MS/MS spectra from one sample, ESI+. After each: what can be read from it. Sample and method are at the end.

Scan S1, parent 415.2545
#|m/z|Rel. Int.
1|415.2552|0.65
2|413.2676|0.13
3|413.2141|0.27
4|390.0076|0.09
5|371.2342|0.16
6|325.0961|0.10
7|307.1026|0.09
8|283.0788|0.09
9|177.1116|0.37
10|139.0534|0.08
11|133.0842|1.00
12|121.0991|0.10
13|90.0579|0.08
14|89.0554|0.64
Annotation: Likely Nonaethylene glycol, OCCOCCOCCOCCOCCOCCOCCOCCOCCO (C18H38O10, [M+H]+). It comes off at 148 s.
Annotated peaks: 121.0991 = C9H13+; 133.0842 = C6H13O3+; 139.0534 = C11H7+; 177.1116 = C8H17O4+; 415.2552 = C18H39O10+ (precursor)
Structure candidates for C18H38O10 [M+H]+, most likely first: Nonaethylene glycol, OCCOCCOCCOCCOCCOCCOCCOCCOCCO (0.79); other (0.21)

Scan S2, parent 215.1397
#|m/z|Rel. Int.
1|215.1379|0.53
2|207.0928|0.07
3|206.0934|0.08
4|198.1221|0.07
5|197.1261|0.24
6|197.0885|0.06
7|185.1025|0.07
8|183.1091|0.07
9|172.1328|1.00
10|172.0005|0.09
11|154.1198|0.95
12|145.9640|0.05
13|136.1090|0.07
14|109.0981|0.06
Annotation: Tentatively Dethiobiotin, CC1NC(=O)NC1CCCCCC(=O)O (C10H18N2O3, [M+H]+). A better scan would help confirm this. It comes off at 149 s.
Annotated peaks: 172.1328 = C9H18NO2+ loss of HNCO; 197.1261 = C10H17N2O2+ loss of H2O; 215.1379 = C10H19N2O3+ (precursor)
Structure candidates for C10H18N2O3 [M+H]+, most likely first: Dethiobiotin, CC1NC(=O)NC1CCCCCC(=O)O (0.69); other (0.31)

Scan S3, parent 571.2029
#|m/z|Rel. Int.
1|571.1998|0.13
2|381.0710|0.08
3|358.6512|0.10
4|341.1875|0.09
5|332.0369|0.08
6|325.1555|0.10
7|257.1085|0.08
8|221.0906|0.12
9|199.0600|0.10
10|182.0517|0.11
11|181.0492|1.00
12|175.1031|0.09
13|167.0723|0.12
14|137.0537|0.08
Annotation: C26H35O14+; most likely C26H34O14 as [M+H]+. No structure assigned. A better scan would help confirm this. It comes off at 150 s.
Annotated peaks: 181.0492 = C9H9O4+; 199.0600 = C9H11O5+; 325.1555 = C24H21O+; 571.1998 = C26H35O14+ (precursor)

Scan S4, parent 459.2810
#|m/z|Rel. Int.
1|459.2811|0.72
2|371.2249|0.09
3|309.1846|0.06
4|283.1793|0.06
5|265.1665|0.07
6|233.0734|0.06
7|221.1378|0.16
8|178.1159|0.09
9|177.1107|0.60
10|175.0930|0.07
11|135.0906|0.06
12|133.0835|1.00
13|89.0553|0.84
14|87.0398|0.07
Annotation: Ion formula C20H43O11+; adduct and structure open. A better scan would help confirm this. Some main peaks are unassigned, so the spectrum may be mixed. It comes off at 151 s.

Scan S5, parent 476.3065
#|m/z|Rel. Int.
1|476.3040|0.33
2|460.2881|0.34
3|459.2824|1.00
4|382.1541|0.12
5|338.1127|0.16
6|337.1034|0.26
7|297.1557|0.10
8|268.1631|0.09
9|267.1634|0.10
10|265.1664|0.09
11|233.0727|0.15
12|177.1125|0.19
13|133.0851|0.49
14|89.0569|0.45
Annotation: Likely decaethylene glycol, OCCOCCOCCOCCOCCOCCOCCOCCOCCOCCO (C20H42O11, [M+NH4]+). A better scan would help confirm this. It comes off at 152 s.
Annotated peaks: 133.0851 = C6H13O3+; 177.1125 = C8H17O4+; 459.2824 = C20H43O11+ loss of NH3; 476.3040 = C20H46NO11+ (precursor)
Structure candidates for C20H42O11 [M+NH4]+, most likely first: decaethylene glycol, OCCOCCOCCOCCOCCOCCOCCOCCOCCOCCO (0.78); other (0.22)

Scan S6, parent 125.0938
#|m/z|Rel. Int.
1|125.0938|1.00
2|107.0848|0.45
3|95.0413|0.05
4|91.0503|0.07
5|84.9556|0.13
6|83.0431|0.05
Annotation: Ion formula probably C6H14NaO+. A better scan would help confirm this. It comes off at 152 s.

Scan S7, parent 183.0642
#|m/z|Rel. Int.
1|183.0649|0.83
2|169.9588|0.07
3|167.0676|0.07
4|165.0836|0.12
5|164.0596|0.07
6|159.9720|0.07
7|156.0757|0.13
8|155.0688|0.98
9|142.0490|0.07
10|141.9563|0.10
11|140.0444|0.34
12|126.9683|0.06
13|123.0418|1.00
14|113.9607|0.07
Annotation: [M+H]+ of C9H10O4; probably Syringaldehyde, COc1cc(C=O)cc(OC)c1O or a near isomer. It comes off at 153 s.
Annotated peaks: 123.0418 = C7H7O2+ loss of C2H4O2; 155.0688 = C8H11O3+ loss of CO; 183.0649 = C9H11O4+ (precursor)
Structure candidates for C9H10O4 [M+H]+, most likely first: Syringaldehyde, COc1cc(C=O)cc(OC)c1O (0.20); COC1=C(OC)C2OC2(C=O)C=C1 (0.03); 4-hydroxy-2,5-dimethoxybenzaldehyde, COc1cc(C=O)c(OC)cc1O (0.03); other (0.74)

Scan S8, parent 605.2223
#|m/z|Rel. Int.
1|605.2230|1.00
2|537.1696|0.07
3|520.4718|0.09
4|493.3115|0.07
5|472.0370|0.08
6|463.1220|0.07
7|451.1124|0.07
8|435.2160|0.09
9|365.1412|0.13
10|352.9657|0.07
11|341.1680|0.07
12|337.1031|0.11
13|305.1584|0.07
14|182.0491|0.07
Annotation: [M+Na]+ of C28H38O13; a weak lead is Lyoniresinol 9'-glucoside, COc1cc(C2c3c(cc(OC)c(O)c3OC)CC(CO)C2COC2OC(CO)C(O)C(O)C2O)cc(OC)c1O or something close to it. A better scan would help confirm this. It comes off at 153 s.
Annotated peaks: 337.1031 = C18H18NaO5+; 341.1680 = C19H26NaO4+; 605.2230 = C28H38NaO13+ (precursor)
Structure candidates for C28H38O13 [M+Na]+, most likely first: Lyoniresinol 9'-glucoside, COc1cc(C2c3c(cc(OC)c(O)c3OC)CC(CO)C2COC2OC(CO)C(O)C(O)C2O)cc(OC)c1O (0.53); other (0.47)

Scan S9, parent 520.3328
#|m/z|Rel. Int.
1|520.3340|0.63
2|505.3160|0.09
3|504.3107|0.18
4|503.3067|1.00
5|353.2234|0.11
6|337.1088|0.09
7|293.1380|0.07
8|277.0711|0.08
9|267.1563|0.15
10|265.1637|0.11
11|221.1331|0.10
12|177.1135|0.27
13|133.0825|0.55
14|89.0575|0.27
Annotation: Ion formula probably C22H50NO12+. A better scan would help confirm this. It comes off at 154 s.
Annotated peaks: 221.1331 = C17H17+; 265.1637 = C12H25O6+; 267.1563 = C15H23O4+; 503.3067 = C22H47O12+ loss of NH3; 520.3340 = C22H50NO12+ (precursor)

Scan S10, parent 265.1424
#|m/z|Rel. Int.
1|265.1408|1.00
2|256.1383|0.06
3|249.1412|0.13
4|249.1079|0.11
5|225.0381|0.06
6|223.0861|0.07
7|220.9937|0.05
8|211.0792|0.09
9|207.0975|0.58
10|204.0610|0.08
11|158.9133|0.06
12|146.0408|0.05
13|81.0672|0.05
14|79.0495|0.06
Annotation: Ion formula C15H21O4+; adduct and structure open. A better scan would help confirm this. It comes off at 155 s.

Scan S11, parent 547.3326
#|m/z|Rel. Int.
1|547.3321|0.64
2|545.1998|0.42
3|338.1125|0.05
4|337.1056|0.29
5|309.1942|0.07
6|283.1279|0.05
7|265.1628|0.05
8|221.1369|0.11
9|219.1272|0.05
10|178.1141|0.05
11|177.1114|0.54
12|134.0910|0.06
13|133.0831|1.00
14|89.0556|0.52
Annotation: Ion formula probably C24H51O13+. A better scan would help confirm this. Some main peaks are unassigned, so the spectrum may be mixed. It comes off at 157 s.

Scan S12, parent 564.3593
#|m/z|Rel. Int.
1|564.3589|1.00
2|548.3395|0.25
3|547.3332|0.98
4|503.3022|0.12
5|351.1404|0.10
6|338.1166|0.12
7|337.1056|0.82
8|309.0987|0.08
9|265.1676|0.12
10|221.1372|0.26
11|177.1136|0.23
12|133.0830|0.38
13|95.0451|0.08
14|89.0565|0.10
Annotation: Ion formula C24H54NO13+; adduct and structure open. A better scan would help confirm this. It comes off at 157 s.
Annotated peaks: 221.1372 = C10H21O5+; 503.3022 = C22H47O12+ loss of C2H7NO; 547.3332 = C24H51O13+ loss of NH3; 564.3589 = C24H54NO13+ (precursor)

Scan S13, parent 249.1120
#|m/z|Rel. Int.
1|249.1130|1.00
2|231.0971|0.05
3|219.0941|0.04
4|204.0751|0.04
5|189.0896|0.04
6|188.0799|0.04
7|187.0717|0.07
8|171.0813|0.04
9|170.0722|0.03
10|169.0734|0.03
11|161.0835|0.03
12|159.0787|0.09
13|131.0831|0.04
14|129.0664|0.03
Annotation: Ion formula C14H17O4+; adduct and structure open. It comes off at 157 s.

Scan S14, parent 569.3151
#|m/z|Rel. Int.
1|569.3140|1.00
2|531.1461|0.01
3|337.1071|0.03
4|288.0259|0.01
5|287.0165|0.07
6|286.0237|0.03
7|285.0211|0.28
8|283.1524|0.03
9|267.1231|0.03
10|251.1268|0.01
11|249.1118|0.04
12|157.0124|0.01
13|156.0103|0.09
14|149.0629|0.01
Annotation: Likely dodecaethylene glycol, OCCOCCOCCOCCOCCOCCOCCOCCOCCOCCOCCOCCO (C24H50O13, [M+Na]+). This ion alone may not settle the call. It comes off at 158 s.
Annotated peaks: 249.1118 = C14H17O4+; 267.1231 = C14H19O5+; 337.1071 = C11H22NaO10+; 569.3140 = C24H50NaO13+ (precursor)

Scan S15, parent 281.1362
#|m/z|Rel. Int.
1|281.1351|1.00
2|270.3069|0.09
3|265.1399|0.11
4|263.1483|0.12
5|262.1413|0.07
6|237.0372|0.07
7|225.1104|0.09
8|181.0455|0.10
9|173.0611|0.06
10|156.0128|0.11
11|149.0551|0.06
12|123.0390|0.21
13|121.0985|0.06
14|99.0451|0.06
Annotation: Ion formula probably C15H21O5+. A better scan would help confirm this. It comes off at 158 s.

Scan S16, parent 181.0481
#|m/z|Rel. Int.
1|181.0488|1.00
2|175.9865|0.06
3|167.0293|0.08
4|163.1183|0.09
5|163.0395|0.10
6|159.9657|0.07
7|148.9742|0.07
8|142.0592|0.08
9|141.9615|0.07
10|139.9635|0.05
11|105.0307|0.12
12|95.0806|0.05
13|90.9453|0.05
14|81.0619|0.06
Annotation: Ion formula probably C9H9O4+. A better scan would help confirm this. It comes off at 159 s.

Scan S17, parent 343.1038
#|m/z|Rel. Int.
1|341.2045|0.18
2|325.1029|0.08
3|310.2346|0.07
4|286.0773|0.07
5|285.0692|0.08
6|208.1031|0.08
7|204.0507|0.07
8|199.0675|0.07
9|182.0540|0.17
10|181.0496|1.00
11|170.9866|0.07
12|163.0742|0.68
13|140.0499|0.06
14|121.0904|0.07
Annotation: Ion formula C15H19O9+; adduct and structure open. A better scan would help confirm this. It comes off at 159 s.
Annotated peaks: 163.0742 = C10H11O2+; 181.0496 = C9H9O4+
Structure candidates for C15H20O10 [M+H-H2O]+, most likely first: COc1cc(C(=O)OCC2OC(O)C(O)C(O)C2O)cc(OC)c1O (0.25); Benzoic acid + 1O, 2MeO, O-Hex, COc1cc(C(=O)OC2OC(CO)C(O)C(O)C2O)cc(OC)c1O (0.05); other (0.70)

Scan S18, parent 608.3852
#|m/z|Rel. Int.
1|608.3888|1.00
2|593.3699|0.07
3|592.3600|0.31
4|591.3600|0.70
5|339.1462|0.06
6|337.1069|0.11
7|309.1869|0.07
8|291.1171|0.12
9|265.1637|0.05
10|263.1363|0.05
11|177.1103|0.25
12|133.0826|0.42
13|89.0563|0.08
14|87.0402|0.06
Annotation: [M+NH4]+ of C26H54O14: HO-PEG13-OH, OCCOCCOCCOCCOCCOCCOCCOCCOCCOCCOCCOCCOCCO. It comes off at 159 s.

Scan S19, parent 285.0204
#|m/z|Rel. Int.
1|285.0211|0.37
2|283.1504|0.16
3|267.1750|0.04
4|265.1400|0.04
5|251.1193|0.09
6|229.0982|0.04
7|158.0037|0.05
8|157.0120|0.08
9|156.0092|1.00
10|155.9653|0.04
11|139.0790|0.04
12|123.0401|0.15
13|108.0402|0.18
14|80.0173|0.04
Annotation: Tentatively Sulfachloropyridazine, Nc1ccc(S(=O)(=O)Nc2ccc(Cl)nn2)cc1 (C10H9ClN4O2S, [M+H]+). Class: Benzene and substituted derivatives. It comes off at 159 s.
Annotated peaks: 80.0173 = CH6NOS+; 285.0211 = C10H10ClN4O2S+ (precursor)
Structure candidates for C10H9ClN4O2S [M+H]+, most likely first: Sulfachloropyridazine, Nc1ccc(S(=O)(=O)Nc2ccc(Cl)nn2)cc1 (0.58); Sulfaclozine, Nc1ccc(S(=O)(=O)Nc2cncc(Cl)n2)cc1 (0.34); other (0.08)

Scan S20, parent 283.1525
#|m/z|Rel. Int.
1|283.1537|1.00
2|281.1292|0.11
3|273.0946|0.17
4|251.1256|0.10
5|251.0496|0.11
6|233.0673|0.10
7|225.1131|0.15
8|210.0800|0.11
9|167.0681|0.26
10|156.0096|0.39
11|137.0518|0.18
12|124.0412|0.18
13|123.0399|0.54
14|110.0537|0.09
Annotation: Ion formula probably C15H23O5+. A better scan would help confirm this. Some main peaks are unassigned, so the spectrum may be mixed. It comes off at 160 s.

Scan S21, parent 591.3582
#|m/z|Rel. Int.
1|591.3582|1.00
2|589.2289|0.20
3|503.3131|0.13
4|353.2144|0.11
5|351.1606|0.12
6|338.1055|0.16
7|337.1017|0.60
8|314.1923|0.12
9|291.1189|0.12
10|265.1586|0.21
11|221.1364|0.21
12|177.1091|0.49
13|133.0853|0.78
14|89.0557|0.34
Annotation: Ion formula probably C26H55O14+. A better scan would help confirm this. It comes off at 160 s.

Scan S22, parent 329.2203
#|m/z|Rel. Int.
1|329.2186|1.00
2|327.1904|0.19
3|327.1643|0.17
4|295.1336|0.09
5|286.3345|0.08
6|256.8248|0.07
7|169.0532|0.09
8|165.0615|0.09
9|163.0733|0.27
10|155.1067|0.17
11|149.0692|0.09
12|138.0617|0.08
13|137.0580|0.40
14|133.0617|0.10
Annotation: C15H29N4O4+; most likely C15H28N4O4 as [M+H]+. No structure assigned. A better scan would help confirm this. It comes off at 160 s.
Annotated peaks: 133.0617 = C4H9N2O3+; 149.0692 = C8H9N2O+; 155.1067 = C9H15O2+; 329.2186 = C15H29N4O4+ (precursor)

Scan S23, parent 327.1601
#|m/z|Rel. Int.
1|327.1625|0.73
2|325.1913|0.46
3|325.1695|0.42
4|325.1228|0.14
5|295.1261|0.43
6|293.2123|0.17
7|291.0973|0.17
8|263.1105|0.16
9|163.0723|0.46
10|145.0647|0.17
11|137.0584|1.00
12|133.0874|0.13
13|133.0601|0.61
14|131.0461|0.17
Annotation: No confident match or formula. It comes off at 161 s.

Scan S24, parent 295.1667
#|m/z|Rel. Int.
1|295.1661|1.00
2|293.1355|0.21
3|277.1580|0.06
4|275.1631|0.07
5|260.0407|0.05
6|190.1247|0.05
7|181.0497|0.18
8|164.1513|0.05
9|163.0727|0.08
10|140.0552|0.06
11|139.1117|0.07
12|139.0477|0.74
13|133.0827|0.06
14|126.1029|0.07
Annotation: Ion formula probably C15H23N2O4+. A better scan would help confirm this. It comes off at 161 s.

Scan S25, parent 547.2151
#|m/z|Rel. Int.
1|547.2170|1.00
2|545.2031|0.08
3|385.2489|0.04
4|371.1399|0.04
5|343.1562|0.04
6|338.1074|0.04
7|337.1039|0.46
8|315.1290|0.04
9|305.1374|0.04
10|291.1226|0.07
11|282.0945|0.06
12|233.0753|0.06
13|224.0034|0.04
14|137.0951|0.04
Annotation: Ion formula probably C26H36NaO11+. This ion alone may not settle the call. It comes off at 161 s.
Annotated peaks: 137.0951 = C9H13O+; 233.0753 = C11H14NaO4+; 291.1226 = C16H19O5+; 315.1290 = C11H23O10+; 337.1039 = C18H18NaO5+; 343.1562 = C13H27O10+; 547.2170 = C26H36NaO11+ (precursor)

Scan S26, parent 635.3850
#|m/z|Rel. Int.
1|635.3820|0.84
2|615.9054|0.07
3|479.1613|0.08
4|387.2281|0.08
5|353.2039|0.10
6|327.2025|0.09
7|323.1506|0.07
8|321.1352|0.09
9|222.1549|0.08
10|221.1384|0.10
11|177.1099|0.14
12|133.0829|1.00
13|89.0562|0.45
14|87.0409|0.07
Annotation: Ion formula probably C28H59O15+. A better scan would help confirm this. Some main peaks are unassigned, so the spectrum may be mixed. It comes off at 162 s.

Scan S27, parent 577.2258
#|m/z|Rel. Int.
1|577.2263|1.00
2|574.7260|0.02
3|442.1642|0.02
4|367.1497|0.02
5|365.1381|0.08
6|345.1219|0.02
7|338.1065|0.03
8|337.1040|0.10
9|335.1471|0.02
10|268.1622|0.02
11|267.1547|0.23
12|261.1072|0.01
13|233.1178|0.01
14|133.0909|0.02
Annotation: C27H38NaO12+; most likely C27H38O12 as [M+Na]+. No structure assigned. This ion alone may not settle the call. It comes off at 163 s.
Annotated peaks: 233.1178 = C14H17O3+; 261.1072 = C13H18NaO4+; 267.1547 = C13H24NaO4+; 337.1040 = C18H18NaO5+; 367.1497 = C20H24NaO5+; 577.2263 = C27H38NaO12+ (precursor)

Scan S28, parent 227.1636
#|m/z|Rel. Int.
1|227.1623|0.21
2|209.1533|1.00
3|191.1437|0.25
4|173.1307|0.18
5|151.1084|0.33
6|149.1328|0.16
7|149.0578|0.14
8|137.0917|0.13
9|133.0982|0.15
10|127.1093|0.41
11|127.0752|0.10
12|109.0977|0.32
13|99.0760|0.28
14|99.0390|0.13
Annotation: C13H23O3+; most likely C13H22O3 as [M+H]+. No structure assigned. It comes off at 163 s.

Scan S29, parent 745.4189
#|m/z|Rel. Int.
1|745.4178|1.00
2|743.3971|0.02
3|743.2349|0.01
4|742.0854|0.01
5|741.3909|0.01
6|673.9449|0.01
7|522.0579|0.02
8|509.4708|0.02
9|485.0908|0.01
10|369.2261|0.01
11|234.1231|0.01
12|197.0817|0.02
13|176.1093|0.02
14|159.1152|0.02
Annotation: Ion formula C32H66NaO17+; adduct and structure open. This ion alone may not settle the call. It comes off at 166 s.

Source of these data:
Organism or sample type: Homo sapiens
MS platform: maXis
Study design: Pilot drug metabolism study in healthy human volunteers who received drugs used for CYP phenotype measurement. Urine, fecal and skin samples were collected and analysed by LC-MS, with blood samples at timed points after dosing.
Sample: clinical group: healthy; material: skin
Study: DrugMetabolism
Keywords: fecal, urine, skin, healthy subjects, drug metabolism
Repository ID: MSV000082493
